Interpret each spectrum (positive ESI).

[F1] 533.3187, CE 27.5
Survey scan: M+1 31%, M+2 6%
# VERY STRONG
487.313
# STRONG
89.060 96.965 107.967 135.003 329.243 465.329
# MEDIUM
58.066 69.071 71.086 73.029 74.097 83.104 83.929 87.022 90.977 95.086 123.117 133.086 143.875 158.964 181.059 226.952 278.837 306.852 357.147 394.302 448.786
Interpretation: Small ions: 133.086 C6H13O3+, 123.117 C9H15+, 95.086 C7H11+, 89.060 C4H9O2+, 74.097 C4H12N+, 73.029 C3H5O2+, 71.086 C5H11+, 69.071 C5H9+. Often a marker: 89.060 (polyethylene glycol unit); isomers are possible. Formula: undetermined. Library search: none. RT 344 s.

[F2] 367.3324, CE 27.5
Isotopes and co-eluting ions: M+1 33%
# VERY STRONG
285.254 [C16H33N2O2+ (loss of C6H10)] 367.332 [C22H43N2O2+ precursor]
# MEDIUM
102.092 [C5H12NO+] 145.134 [C7H17N2O+] 166.159 [C11H20N+] 184.170 [C11H22NO+] 185.165 [C10H21N2O+]
# WEAK
59.050 84.081 123.117 128.107 210.186
Interpretation: Best ion formula, uncertain: C22H43N2O2+. (p = 0.76). RT 52 s.

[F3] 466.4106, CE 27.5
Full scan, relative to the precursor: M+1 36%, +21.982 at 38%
# VERY STRONG
87.045 [C4H7O2+] 89.060 133.086 255.232 [C16H31O2+]
# STRONG
80.949 96.962 96.966 164.921 239.149 [C10H23O6+]
# MEDIUM
57.071 [C4H9+] 69.071 [C5H9+] 71.086 [C5H11+] 85.102 [C6H13+] 90.901 90.977 93.070 [C7H9+] 104.129 107.071 [C4H11O3+] 107.086 [C8H11+] 136.120 149.117 [C7H17O3+] 177.112 195.123 [C8H19O5+] 219.174 244.961 271.951 326.729 349.702
Interpretation: Best ion formula, uncertain: C25H56NO6+. This spectrum alone may not be enough to confirm it. (p = 0.79). RT 213 s.

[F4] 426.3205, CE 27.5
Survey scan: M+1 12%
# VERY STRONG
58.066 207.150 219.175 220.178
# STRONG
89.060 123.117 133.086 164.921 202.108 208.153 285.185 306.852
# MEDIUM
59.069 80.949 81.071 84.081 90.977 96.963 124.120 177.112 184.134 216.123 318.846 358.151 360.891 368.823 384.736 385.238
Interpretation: Ion formula C27H41N2O2+; adduct and structure open. The selected precursor is its M+1 isotope peak. RT 92 s.

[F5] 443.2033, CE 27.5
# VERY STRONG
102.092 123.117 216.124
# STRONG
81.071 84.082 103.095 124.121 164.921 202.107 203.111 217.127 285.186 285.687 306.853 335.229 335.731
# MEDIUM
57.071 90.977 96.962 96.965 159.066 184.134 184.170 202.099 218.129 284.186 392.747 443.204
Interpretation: Small ions: 159.066 C7H11O4+, 123.117 C9H15+, 102.092 C5H12NO+, 84.082 C5H10N+, 81.071 C6H9+. Often a marker: 84.082 (lysine or pipecolate immonium); isomers are possible. Formula: undetermined. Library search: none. RT 82 s.

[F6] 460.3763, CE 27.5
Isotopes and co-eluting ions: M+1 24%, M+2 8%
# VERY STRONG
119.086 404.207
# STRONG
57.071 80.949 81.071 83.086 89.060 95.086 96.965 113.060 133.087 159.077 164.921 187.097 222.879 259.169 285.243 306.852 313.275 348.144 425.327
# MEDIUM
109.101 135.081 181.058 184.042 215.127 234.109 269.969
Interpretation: Small ions: 159.077 C6H11N2O3+, 135.081 C9H11O+, 133.087 C6H13O3+, 119.086 C9H11+, 113.060 C6H9O2+, 109.101 C8H13+, 95.086 C7H11+, 89.060 C4H9O2+, 83.086 C6H11+, 81.071 C6H9+. Often a marker: 133.087 (polyethylene glycol unit), 89.060 (polyethylene glycol unit); isomers are possible. Formula: undetermined. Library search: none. RT 271 s.

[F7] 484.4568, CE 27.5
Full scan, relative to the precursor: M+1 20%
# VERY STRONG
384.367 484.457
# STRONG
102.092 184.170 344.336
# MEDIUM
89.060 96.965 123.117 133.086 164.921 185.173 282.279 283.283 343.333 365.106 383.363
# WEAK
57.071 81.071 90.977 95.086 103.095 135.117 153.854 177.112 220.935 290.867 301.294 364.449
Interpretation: Small ions: 135.117 C10H15+, 133.086 C6H13O3+, 123.117 C9H15+, 102.092 C5H12NO+, 95.086 C7H11+, 89.060 C4H9O2+, 81.071 C6H9+. Formula: undetermined. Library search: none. RT 167 s.

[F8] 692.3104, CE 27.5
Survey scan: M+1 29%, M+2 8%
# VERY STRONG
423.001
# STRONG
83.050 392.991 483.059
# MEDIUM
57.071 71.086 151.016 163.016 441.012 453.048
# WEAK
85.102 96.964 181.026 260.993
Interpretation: Small ions: 83.050 C5H7O+. Tentative formulas, best first: C33H53NNaO9P2+ 0.11. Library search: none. RT 279 s.

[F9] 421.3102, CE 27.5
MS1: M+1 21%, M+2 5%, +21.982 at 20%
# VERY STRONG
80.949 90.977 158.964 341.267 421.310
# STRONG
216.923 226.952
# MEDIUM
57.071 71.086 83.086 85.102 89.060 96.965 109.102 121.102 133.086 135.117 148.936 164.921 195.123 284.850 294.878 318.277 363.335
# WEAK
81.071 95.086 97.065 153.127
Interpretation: Small ions: 135.117 C10H15+, 133.086 C6H13O3+, 109.102 C8H13+, 89.060 C4H9O2+, 85.102 C6H13+, 83.086 C6H11+, 71.086 C5H11+. Formula: undetermined. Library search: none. RT 342 s.

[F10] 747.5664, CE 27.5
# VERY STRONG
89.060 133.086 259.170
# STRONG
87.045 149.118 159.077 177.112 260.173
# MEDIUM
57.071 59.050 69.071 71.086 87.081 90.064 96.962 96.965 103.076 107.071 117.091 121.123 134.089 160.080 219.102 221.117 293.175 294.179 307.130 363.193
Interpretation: Best ion formula, uncertain: C37H80NO13+. The selected precursor is its M+1 isotope peak. (p = 0.73) The spectrum may be mixed. RT 178 s.

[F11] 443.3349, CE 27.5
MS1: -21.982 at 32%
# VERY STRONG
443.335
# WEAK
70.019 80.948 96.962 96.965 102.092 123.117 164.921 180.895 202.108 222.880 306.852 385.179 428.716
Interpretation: Best ion formula, uncertain: C23H48NaO6+. Another ion of the same compound would help confirm this. RT 210 s.

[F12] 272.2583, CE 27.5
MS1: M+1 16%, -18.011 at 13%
# VERY STRONG
272.259 [C16H34NO2+ precursor]
# STRONG
104.071 [C4H10NO2+]
# MEDIUM
58.066 [C3H8N+]
# WEAK
57.071 [C4H9+] 62.061 [C2H8NO+] 67.055 69.071 71.086 [C5H11+] 81.071 [C6H9+] 85.102 [C6H13+] 86.930 88.077 90.977 95.086 [C7H11+] 96.964 109.102 [C8H13+] 121.102 123.117 [C9H15+] 136.007 140.144 195.138 212.165 218.199 226.836 237.185 247.830 254.211 254.248 [C16H32NO+ (loss of H2O)]
Interpretation: [M+H]+ of C16H33NO2; probably 2-(Dodecyldimethylammonio)acetate, CCCCCCCCCCCC[N+](C)(C)CC(=O)[O-] or a near isomer. (p = 0.72). RT 213 s.
Chance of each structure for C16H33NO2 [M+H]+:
  2-(Dodecyldimethylammonio)acetate, CCCCCCCCCCCC[N+](C)(C)CC(=O)[O-]: 0.72
  not listed: 0.28

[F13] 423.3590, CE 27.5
# VERY STRONG
157.098 [C7H13N2O2+]
# STRONG
126.055 [C6H8NO2+] 149.024 [C8H5O3+]
# MEDIUM
57.071 [C4H9+] 71.086 [C5H11+] 81.071 [C6H9+] 82.946 90.977 95.086 [C7H11+] 109.102 [C8H13+] 139.087 [C7H11N2O+] 143.082 [C6H11N2O2+] 149.133 [C11H17+] 150.027 158.964 165.091 [C10H13O2+] 209.081
# WEAK
69.071 83.086 85.102 89.060 96.965 97.102 121.102 123.117 164.921 167.034 365.106
Interpretation: Best ion formula, uncertain: C25H47N2O3+. (p = 0.55) The spectrum may be mixed. RT 336 s.

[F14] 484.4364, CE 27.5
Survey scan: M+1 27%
# VERY STRONG
384.348 [C23H46NO3+] 484.437 [C29H58NO4+ precursor]
# STRONG
344.316 [C20H42NO3+]
# MEDIUM
89.060 106.087 [C4H12NO2+] 133.086 184.170 [C11H22NO+] 282.280 [C18H36NO+] 283.263 [C18H35O2+]
# WEAK
57.071 88.076 90.064 96.965 123.117 134.090 146.118 149.118 164.921
Interpretation: Best ion formula, uncertain: C29H58NO4+. (p = 0.80). RT 212 s.

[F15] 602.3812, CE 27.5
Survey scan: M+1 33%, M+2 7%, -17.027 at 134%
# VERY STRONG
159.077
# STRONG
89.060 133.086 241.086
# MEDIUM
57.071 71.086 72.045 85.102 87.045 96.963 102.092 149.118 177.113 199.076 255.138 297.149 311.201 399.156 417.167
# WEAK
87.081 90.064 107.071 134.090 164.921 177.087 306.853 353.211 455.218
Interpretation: Tentative formulas, best first: C33H52N3O7+ 0.63. If C33H52N3O7+: fragments: 417.167 C21H25N2O7+, 311.201 C21H27O2+, 297.149 C19H21O3+, 255.138 C17H19O2+, 241.086 C15H13O3+, 199.076 C13H11O2+, 159.077 C6H11N2O3+, 149.118 C7H17O3+, 102.092 C5H12NO+, 87.045 C4H7O2+, 85.102 C6H13+, 72.045 C3H6NO+, 71.086 C5H11+, 57.071 C4H9+. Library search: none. RT 173 s.

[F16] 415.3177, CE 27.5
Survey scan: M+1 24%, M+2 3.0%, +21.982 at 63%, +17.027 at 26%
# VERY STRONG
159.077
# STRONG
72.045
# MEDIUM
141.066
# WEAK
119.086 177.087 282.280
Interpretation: Tentative formulas, best first: C22H43N2O5+ 0.85. Top candidate: [M+H]+ of C22H42N2O5. If C22H43N2O5+: assigned ions: 159.077 C6H11N2O3+, 141.066 C6H9N2O2+, 72.045 C3H6NO+. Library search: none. RT 268 s.

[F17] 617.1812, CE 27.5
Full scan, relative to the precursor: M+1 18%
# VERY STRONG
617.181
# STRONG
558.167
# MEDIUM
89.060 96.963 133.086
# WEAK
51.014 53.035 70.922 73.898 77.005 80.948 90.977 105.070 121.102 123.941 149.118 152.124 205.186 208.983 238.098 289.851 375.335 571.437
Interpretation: Small ions: 149.118 C7H17O3+, 133.086 C6H13O3+, 121.102 C9H13+, 105.070 C8H9+, 89.060 C4H9O2+. Often a marker: 133.086 (polyethylene glycol unit), 89.060 (polyethylene glycol unit); isomers are possible. Formula: undetermined. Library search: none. RT 109 s.

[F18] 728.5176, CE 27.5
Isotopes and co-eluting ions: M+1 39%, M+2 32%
# VERY STRONG
89.060 [C4H9O2+] 133.086 [C6H13O3+] 135.117 [C10H15+] 259.170 [C17H23O2+]
# STRONG
107.086 [C8H11+] 121.102 [C9H13+] 191.180 [C14H23+]
# MEDIUM
57.071 [C4H9+] 69.071 [C5H9+] 83.086 [C6H11+] 93.071 [C7H9+] 95.086 [C7H11+] 96.964 97.102 [C7H13+] 107.071 [C4H11O3+] 109.102 [C8H13+] 149.118 [C7H17O3+] 149.133 [C11H17+] 151.097 [C6H15O4+] 159.077 177.113 [C8H17O4+] 195.123 [C8H19O5+] 239.149 [C10H23O6+] 283.176 [C12H27O7+] 313.275 [C19H37O3+] 571.305 627.361
# WEAK
327.202
Interpretation: Best ion formula, uncertain: C36H74NO13+. This spectrum alone may not be enough to confirm it. (p = 0.81). RT 178 s.
Chance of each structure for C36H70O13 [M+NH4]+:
  CCCCCCCCCC(=O)OCCOCCOCCOCCOCCOCCOCCOCCOCCOCCOC(=O)CCCCC: 0.12
  CCCCC(CC)C(=O)OCCOCCOCCOCCOCCOCCOCCOCCOCCOCCOC(=O)C(CC)CCCC: 0.08
  CCCCCCCC(=O)OCCOCCOCCOCCOCCOCCOCCOCCOCCOCCOC(=O)C(CC)CCCC: 0.04
  not listed: 0.76

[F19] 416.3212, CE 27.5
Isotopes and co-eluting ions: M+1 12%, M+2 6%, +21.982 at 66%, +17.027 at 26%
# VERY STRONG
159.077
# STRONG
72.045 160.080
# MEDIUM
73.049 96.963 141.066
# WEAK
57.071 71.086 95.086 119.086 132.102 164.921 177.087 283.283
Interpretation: Small ions: 159.077 C6H11N2O3+, 72.045 C3H6NO+. Formula: undetermined. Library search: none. RT 269 s.

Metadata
Organism or sample type: Homo sapiens
Acquired on: Thermo Q Exactive Orbitrap
Study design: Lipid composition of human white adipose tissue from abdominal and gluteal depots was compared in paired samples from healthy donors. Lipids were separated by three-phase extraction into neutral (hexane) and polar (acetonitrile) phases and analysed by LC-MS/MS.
Sample metadata: clinical group: healthy; material: adipose tissue; extract: acetonitrile phase (polar lipids); sample source: Abdominal WAT; extraction phase: ACN
Study: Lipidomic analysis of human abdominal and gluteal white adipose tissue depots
